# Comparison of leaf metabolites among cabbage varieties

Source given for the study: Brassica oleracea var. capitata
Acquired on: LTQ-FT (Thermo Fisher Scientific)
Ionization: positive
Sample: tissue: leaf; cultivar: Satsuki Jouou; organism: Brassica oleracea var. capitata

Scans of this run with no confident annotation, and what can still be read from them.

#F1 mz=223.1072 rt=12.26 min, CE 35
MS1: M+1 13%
207.0770|10000 "C10H11N2O3+ loss of CH4"
195.1385|3086
177.0363|2817
205.1624|1006
208.9270|842
159.0672|830
153.1626|674
145.1657|565
187.0243|395
179.1635|327
165.0477|317
181.2346|305
206.1206|297
167.1785|225
166.2099|222
Assignment: Tentative composition C11H15N2O3+. This ion alone may not settle the call.

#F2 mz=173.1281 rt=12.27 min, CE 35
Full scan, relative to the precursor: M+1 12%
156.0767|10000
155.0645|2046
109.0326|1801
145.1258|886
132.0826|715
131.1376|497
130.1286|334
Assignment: Tentative composition C8H17N2O2+. A better scan would help confirm this. Much of the strong signal is not assigned to this ion.

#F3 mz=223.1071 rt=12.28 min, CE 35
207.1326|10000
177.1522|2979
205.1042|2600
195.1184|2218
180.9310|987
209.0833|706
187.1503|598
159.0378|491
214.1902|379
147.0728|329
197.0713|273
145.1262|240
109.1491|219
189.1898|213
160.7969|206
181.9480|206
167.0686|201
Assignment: Tentative composition C11H15N2O3+. This ion alone may not settle the call. Much of the strong signal is not assigned to this ion.

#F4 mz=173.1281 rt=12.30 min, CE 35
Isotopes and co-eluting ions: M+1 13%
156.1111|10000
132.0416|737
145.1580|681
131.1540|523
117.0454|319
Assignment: The ion is C8H17N2O2+. A better scan would help confirm this. Much of the strong signal is not assigned to this ion.

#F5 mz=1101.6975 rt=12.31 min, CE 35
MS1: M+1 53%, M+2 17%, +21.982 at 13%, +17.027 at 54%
665.2450|10000 "C33H37N4O11+"
1043.3862|2573
647.3497|2556
1083.7358|2458
485.2876|1558
607.2471|963
486.2560|875
892.4199|772
339.1675|619
891.3732|590
970.4509|562
988.5642|482
1083.1049|426
745.3060|307
536.2230|274
1073.4983|262
632.2924|247
372.3015|240
504.2719|239
746.3107|231
514.3220|224
859.2203|222
730.3398|217
Assignment: [M+H]+ of C60H92N8O11; a weak lead is Aureobasidin A, CCC(C)C1NC(=O)C2CCCN2C(=O)C(Cc2ccccc2)N(C)C(=O)C(Cc2ccccc2)NC(=O)C(C(C)C)N(C)C(=O)C(C(C)CC)OC(=O)C(C(C)(C)O)N(C)C(=O)C(CC(C)C)NC(=O)C(C(C)C)N(C)C1=O or something close to it.
Possible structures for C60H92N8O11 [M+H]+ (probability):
Aureobasidin A, CCC(C)C1NC(=O)C2CCCN2C(=O)C(Cc2ccccc2)N(C)C(=O)C(Cc2ccccc2)NC(=O)C(C(C)C)N(C)C(=O)C(C(C)CC)OC(=O)C(C(C)(C)O)N(C)C(=O)C(CC(C)C)NC(=O)C(C(C)C)N(C)C1=O 41%
not listed 59%

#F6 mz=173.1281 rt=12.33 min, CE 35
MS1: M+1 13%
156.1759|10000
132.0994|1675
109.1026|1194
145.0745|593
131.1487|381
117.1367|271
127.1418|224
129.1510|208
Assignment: The ion is C8H17N2O2+. A better scan would help confirm this. Much of the strong signal is not assigned to this ion.

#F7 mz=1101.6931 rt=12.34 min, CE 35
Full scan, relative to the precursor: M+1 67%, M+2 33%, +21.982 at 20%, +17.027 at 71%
665.2424|10000 "C33H37N4O11+"
647.2764|2878
1083.4961|2693
485.3036|1976
1043.4026|1765
607.3182|1133
892.4366|830
891.3605|806
486.3076|781
504.3069|532
339.2115|530
834.3224|468
1073.4861|441
988.2861|439
598.4922|406
970.3351|405
536.2571|313
514.3030|290
391.2400|286
632.3260|281
745.2471|276
357.2199|259
372.1696|253
873.4196|221
637.4084|206
Assignment: [M+H]+ of C60H92N8O11; a weak lead is Aureobasidin A, CCC(C)C1NC(=O)C2CCCN2C(=O)C(Cc2ccccc2)N(C)C(=O)C(Cc2ccccc2)NC(=O)C(C(C)C)N(C)C(=O)C(C(C)CC)OC(=O)C(C(C)(C)O)N(C)C(=O)C(CC(C)C)NC(=O)C(C(C)C)N(C)C1=O or something close to it.
Possible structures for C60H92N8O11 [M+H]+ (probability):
Aureobasidin A, CCC(C)C1NC(=O)C2CCCN2C(=O)C(Cc2ccccc2)N(C)C(=O)C(Cc2ccccc2)NC(=O)C(C(C)C)N(C)C(=O)C(C(C)CC)OC(=O)C(C(C)(C)O)N(C)C(=O)C(CC(C)C)NC(=O)C(C(C)C)N(C)C1=O 56%
not listed 44%

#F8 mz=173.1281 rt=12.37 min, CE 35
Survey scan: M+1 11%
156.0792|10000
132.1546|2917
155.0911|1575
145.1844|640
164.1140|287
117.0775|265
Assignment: The ion is C8H17N2O2+. A better scan would help confirm this. Much of the strong signal is not assigned to this ion.

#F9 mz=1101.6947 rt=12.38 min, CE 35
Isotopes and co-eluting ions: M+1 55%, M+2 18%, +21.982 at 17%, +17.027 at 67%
665.2281|10000 "C30H33N8O10+"
647.2224|2659
1083.5793|2571
1043.5140|1571
485.2782|1549
607.3146|960
970.4462|741
486.2767|681
892.3182|577
339.1655|531
891.3717|527
598.3225|399
504.1952|378
988.4364|338
1073.3953|323
391.2247|302
514.2776|288
632.2783|245
873.2482|207
Assignment: [M+H]+ of C60H92N8O11; a weak lead is Aureobasidin A, CCC(C)C1NC(=O)C2CCCN2C(=O)C(Cc2ccccc2)N(C)C(=O)C(Cc2ccccc2)NC(=O)C(C(C)C)N(C)C(=O)C(C(C)CC)OC(=O)C(C(C)(C)O)N(C)C(=O)C(CC(C)C)NC(=O)C(C(C)C)N(C)C1=O or something close to it. A better scan would help confirm this.
Possible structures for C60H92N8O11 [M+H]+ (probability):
Aureobasidin A, CCC(C)C1NC(=O)C2CCCN2C(=O)C(Cc2ccccc2)N(C)C(=O)C(Cc2ccccc2)NC(=O)C(C(C)C)N(C)C(=O)C(C(C)CC)OC(=O)C(C(C)(C)O)N(C)C(=O)C(CC(C)C)NC(=O)C(C(C)C)N(C)C1=O 52%
CCC(C)C1OC(=O)C(C(C)(C)O)N(C)C(=O)C(CC(C)C)NC(=O)C(C(C)C)N(C)C(=O)C(CC(C)C)NC(=O)C2CCCN2C(=O)C(Cc2ccccc2)N(C)C(=O)C(Cc2ccccc2)NC(=O)C(C(C)C)N(C)C1=O 9%
CCC(C)C1NC(=O)C2CCCN2C(=O)C(Cc2ccccc2)N(C)C(=O)C(Cc2ccccc2)NC(=O)C(C(C)C)N(C)C(=O)C(C(C)CC)OC(=O)C(C(C)CO)N(C)C(=O)C(CC(C)C)NC(=O)C(C(C)C)N(C)C1=O 3%
CCC(C)C1NC(=O)C2CCCN2C(=O)C(Cc2ccccc2)N(C)C(=O)C(Cc2ccccc2)NC(=O)C(C(C)C)N(C)C(=O)C(C(C)CC)OC(=O)C(C(O)CC)N(C)C(=O)C(CC(C)C)NC(=O)C(C(C)C)N(C)C1=O 3%
not listed 33%

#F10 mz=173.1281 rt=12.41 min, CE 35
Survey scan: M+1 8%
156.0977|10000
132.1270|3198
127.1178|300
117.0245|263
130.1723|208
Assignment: The ion is C8H17N2O2+. A better scan would help confirm this.

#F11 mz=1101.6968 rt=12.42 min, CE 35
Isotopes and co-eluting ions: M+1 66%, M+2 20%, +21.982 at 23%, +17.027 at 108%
665.2003|10000 "C29H29N8O11+"
647.3250|2874
1083.6014|2654
1043.3901|2124
485.3130|1807
891.3789|952
607.2314|919
892.3348|712
988.3998|603
339.2908|589 "C21H39O3+"
486.2232|499
970.3676|493
745.3632|308
504.1486|303
834.2882|298
1073.2756|259
514.4073|257
391.1895|256
873.4436|224
598.2875|218
632.1887|215
Assignment: [M+H]+ of C60H92N8O11; a weak lead is Aureobasidin A, CCC(C)C1NC(=O)C2CCCN2C(=O)C(Cc2ccccc2)N(C)C(=O)C(Cc2ccccc2)NC(=O)C(C(C)C)N(C)C(=O)C(C(C)CC)OC(=O)C(C(C)(C)O)N(C)C(=O)C(CC(C)C)NC(=O)C(C(C)C)N(C)C1=O or something close to it. A better scan would help confirm this.
Possible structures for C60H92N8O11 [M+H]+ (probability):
Aureobasidin A, CCC(C)C1NC(=O)C2CCCN2C(=O)C(Cc2ccccc2)N(C)C(=O)C(Cc2ccccc2)NC(=O)C(C(C)C)N(C)C(=O)C(C(C)CC)OC(=O)C(C(C)(C)O)N(C)C(=O)C(CC(C)C)NC(=O)C(C(C)C)N(C)C1=O 52%
CCC(C)C1OC(=O)C(C(C)(C)O)N(C)C(=O)C(CC(C)C)NC(=O)C(C(C)C)N(C)C(=O)C(CC(C)C)NC(=O)C2CCCN2C(=O)C(Cc2ccccc2)N(C)C(=O)C(Cc2ccccc2)NC(=O)C(C(C)C)N(C)C1=O 9%
CCC(C)C1NC(=O)C2CCCN2C(=O)C(Cc2ccccc2)N(C)C(=O)C(Cc2ccccc2)NC(=O)C(C(C)C)N(C)C(=O)C(C(C)CC)OC(=O)C(C(C)CO)N(C)C(=O)C(CC(C)C)NC(=O)C(C(C)C)N(C)C1=O 3%
CCC(C)C1NC(=O)C2CCCN2C(=O)C(Cc2ccccc2)N(C)C(=O)C(Cc2ccccc2)NC(=O)C(C(C)C)N(C)C(=O)C(C(C)CC)OC(=O)C(C(O)CC)N(C)C(=O)C(CC(C)C)NC(=O)C(C(C)C)N(C)C1=O 3%
not listed 33%

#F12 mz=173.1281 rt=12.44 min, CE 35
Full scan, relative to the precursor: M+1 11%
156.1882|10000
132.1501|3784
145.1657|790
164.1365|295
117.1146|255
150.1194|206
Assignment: The ion is C8H17N2O2+. A better scan would help confirm this. Much of the strong signal is not assigned to this ion.

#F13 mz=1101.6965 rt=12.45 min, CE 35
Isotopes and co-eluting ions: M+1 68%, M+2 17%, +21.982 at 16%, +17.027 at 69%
665.2482|10000 "C33H37N4O11+"
1083.5439|2644
647.3516|2539
485.2655|1653
1043.3149|1611
607.1951|816
892.2765|798
486.1837|716
891.3038|547
339.2842|499
970.3284|363
1073.3357|350
504.2752|327
834.2710|312
391.2120|301
536.0799|292
598.4272|276
745.3495|274
514.3098|254
873.7015|213
632.4489|211
Assignment: [M+H]+ of C60H92N8O11; a weak lead is Aureobasidin A, CCC(C)C1NC(=O)C2CCCN2C(=O)C(Cc2ccccc2)N(C)C(=O)C(Cc2ccccc2)NC(=O)C(C(C)C)N(C)C(=O)C(C(C)CC)OC(=O)C(C(C)(C)O)N(C)C(=O)C(CC(C)C)NC(=O)C(C(C)C)N(C)C1=O or something close to it. A better scan would help confirm this.
Possible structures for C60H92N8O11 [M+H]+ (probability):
Aureobasidin A, CCC(C)C1NC(=O)C2CCCN2C(=O)C(Cc2ccccc2)N(C)C(=O)C(Cc2ccccc2)NC(=O)C(C(C)C)N(C)C(=O)C(C(C)CC)OC(=O)C(C(C)(C)O)N(C)C(=O)C(CC(C)C)NC(=O)C(C(C)C)N(C)C1=O 52%
CCC(C)C1OC(=O)C(C(C)(C)O)N(C)C(=O)C(CC(C)C)NC(=O)C(C(C)C)N(C)C(=O)C(CC(C)C)NC(=O)C2CCCN2C(=O)C(Cc2ccccc2)N(C)C(=O)C(Cc2ccccc2)NC(=O)C(C(C)C)N(C)C1=O 9%
CCC(C)C1NC(=O)C2CCCN2C(=O)C(Cc2ccccc2)N(C)C(=O)C(Cc2ccccc2)NC(=O)C(C(C)C)N(C)C(=O)C(C(C)CC)OC(=O)C(C(C)CO)N(C)C(=O)C(CC(C)C)NC(=O)C(C(C)C)N(C)C1=O 3%
CCC(C)C1NC(=O)C2CCCN2C(=O)C(Cc2ccccc2)N(C)C(=O)C(Cc2ccccc2)NC(=O)C(C(C)C)N(C)C(=O)C(C(C)CC)OC(=O)C(C(O)CC)N(C)C(=O)C(CC(C)C)NC(=O)C(C(C)C)N(C)C1=O 3%
not listed 33%

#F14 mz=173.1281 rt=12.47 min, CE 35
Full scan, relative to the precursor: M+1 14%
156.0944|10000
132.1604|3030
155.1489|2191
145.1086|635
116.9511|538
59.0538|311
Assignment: The ion is C8H17N2O2+. A better scan would help confirm this. Much of the strong signal is not assigned to this ion.

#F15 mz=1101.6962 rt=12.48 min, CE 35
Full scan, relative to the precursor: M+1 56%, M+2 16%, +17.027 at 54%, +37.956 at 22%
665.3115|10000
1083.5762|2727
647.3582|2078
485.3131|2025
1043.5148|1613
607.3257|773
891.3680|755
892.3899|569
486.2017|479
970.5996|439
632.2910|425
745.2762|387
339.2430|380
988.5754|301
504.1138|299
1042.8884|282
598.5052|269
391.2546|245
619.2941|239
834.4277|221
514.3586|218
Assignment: [M+H]+ of C60H92N8O11; a weak lead is Aureobasidin A, CCC(C)C1NC(=O)C2CCCN2C(=O)C(Cc2ccccc2)N(C)C(=O)C(Cc2ccccc2)NC(=O)C(C(C)C)N(C)C(=O)C(C(C)CC)OC(=O)C(C(C)(C)O)N(C)C(=O)C(CC(C)C)NC(=O)C(C(C)C)N(C)C1=O or something close to it.
Possible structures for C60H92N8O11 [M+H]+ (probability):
Aureobasidin A, CCC(C)C1NC(=O)C2CCCN2C(=O)C(Cc2ccccc2)N(C)C(=O)C(Cc2ccccc2)NC(=O)C(C(C)C)N(C)C(=O)C(C(C)CC)OC(=O)C(C(C)(C)O)N(C)C(=O)C(CC(C)C)NC(=O)C(C(C)C)N(C)C1=O 56%
not listed 44%

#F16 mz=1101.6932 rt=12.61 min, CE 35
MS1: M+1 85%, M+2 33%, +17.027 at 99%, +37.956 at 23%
665.1975|10000 "C29H29N8O11+"
1083.6294|3118
647.2683|2805
485.2602|1869
1043.4146|1724
607.3041|1011
892.3702|718
970.3889|669
891.3165|651
486.3370|517
339.2004|509
988.4397|415
632.3256|359
504.3364|282
859.4443|277
598.3297|273
1073.4241|222
514.1044|219
745.4503|218
372.1322|207
Assignment: [M+H]+ of C60H92N8O11; a weak lead is Aureobasidin A, CCC(C)C1NC(=O)C2CCCN2C(=O)C(Cc2ccccc2)N(C)C(=O)C(Cc2ccccc2)NC(=O)C(C(C)C)N(C)C(=O)C(C(C)CC)OC(=O)C(C(C)(C)O)N(C)C(=O)C(CC(C)C)NC(=O)C(C(C)C)N(C)C1=O or something close to it. A better scan would help confirm this.
Possible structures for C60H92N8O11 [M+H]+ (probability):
Aureobasidin A, CCC(C)C1NC(=O)C2CCCN2C(=O)C(Cc2ccccc2)N(C)C(=O)C(Cc2ccccc2)NC(=O)C(C(C)C)N(C)C(=O)C(C(C)CC)OC(=O)C(C(C)(C)O)N(C)C(=O)C(CC(C)C)NC(=O)C(C(C)C)N(C)C1=O 52%
CCC(C)C1OC(=O)C(C(C)(C)O)N(C)C(=O)C(CC(C)C)NC(=O)C(C(C)C)N(C)C(=O)C(CC(C)C)NC(=O)C2CCCN2C(=O)C(Cc2ccccc2)N(C)C(=O)C(Cc2ccccc2)NC(=O)C(C(C)C)N(C)C1=O 4%
CCC(C)C1NC(=O)C2CCCN2C(=O)C(Cc2ccccc2)N(C)C(=O)C(Cc2ccccc2)NC(=O)C(C(C)C)N(C)C(=O)C(C(C)CC)OC(=O)C(C(O)CC)N(C)C(=O)C(CC(C)C)NC(=O)C(C(C)C)N(C)C1=O 3%
not listed 41%

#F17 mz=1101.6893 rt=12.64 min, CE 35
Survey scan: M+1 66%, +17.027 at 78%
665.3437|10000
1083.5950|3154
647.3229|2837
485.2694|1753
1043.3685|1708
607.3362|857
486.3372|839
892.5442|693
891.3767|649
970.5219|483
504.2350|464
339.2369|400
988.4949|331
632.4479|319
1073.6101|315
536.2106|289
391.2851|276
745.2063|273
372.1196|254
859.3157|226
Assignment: [M+H]+ of C60H92N8O11; a weak lead is Aureobasidin A, CCC(C)C1NC(=O)C2CCCN2C(=O)C(Cc2ccccc2)N(C)C(=O)C(Cc2ccccc2)NC(=O)C(C(C)C)N(C)C(=O)C(C(C)CC)OC(=O)C(C(C)(C)O)N(C)C(=O)C(CC(C)C)NC(=O)C(C(C)C)N(C)C1=O or something close to it. A better scan would help confirm this.
Possible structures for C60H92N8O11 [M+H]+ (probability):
Aureobasidin A, CCC(C)C1NC(=O)C2CCCN2C(=O)C(Cc2ccccc2)N(C)C(=O)C(Cc2ccccc2)NC(=O)C(C(C)C)N(C)C(=O)C(C(C)CC)OC(=O)C(C(C)(C)O)N(C)C(=O)C(CC(C)C)NC(=O)C(C(C)C)N(C)C1=O 52%
CCC(C)C1OC(=O)C(C(C)(C)O)N(C)C(=O)C(CC(C)C)NC(=O)C(C(C)C)N(C)C(=O)C(CC(C)C)NC(=O)C2CCCN2C(=O)C(Cc2ccccc2)N(C)C(=O)C(Cc2ccccc2)NC(=O)C(C(C)C)N(C)C1=O 4%
CCC(C)C1NC(=O)C2CCCN2C(=O)C(Cc2ccccc2)N(C)C(=O)C(Cc2ccccc2)NC(=O)C(C(C)C)N(C)C(=O)C(C(C)CC)OC(=O)C(C(O)CC)N(C)C(=O)C(CC(C)C)NC(=O)C(C(C)C)N(C)C1=O 3%
not listed 41%

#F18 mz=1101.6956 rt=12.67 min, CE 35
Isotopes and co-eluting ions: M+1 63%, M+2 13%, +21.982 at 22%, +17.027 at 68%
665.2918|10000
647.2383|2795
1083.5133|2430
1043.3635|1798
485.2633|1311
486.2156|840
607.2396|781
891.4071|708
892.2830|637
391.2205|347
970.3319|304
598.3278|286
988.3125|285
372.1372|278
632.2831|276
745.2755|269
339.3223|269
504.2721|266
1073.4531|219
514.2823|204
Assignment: [M+H]+ of C60H92N8O11; a weak lead is Aureobasidin A, CCC(C)C1NC(=O)C2CCCN2C(=O)C(Cc2ccccc2)N(C)C(=O)C(Cc2ccccc2)NC(=O)C(C(C)C)N(C)C(=O)C(C(C)CC)OC(=O)C(C(C)(C)O)N(C)C(=O)C(CC(C)C)NC(=O)C(C(C)C)N(C)C1=O or something close to it. A better scan would help confirm this.
Possible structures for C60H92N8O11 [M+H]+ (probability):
Aureobasidin A, CCC(C)C1NC(=O)C2CCCN2C(=O)C(Cc2ccccc2)N(C)C(=O)C(Cc2ccccc2)NC(=O)C(C(C)C)N(C)C(=O)C(C(C)CC)OC(=O)C(C(C)(C)O)N(C)C(=O)C(CC(C)C)NC(=O)C(C(C)C)N(C)C1=O 52%
CCC(C)C1OC(=O)C(C(C)(C)O)N(C)C(=O)C(CC(C)C)NC(=O)C(C(C)C)N(C)C(=O)C(CC(C)C)NC(=O)C2CCCN2C(=O)C(Cc2ccccc2)N(C)C(=O)C(Cc2ccccc2)NC(=O)C(C(C)C)N(C)C1=O 6%
not listed 42%

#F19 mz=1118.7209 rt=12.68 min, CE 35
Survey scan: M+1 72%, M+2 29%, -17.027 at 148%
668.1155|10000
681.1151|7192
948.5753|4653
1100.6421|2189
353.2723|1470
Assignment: Tentative composition C60H96N9O11+. This ion alone may not settle the call. Much of the strong signal is not assigned to this ion.
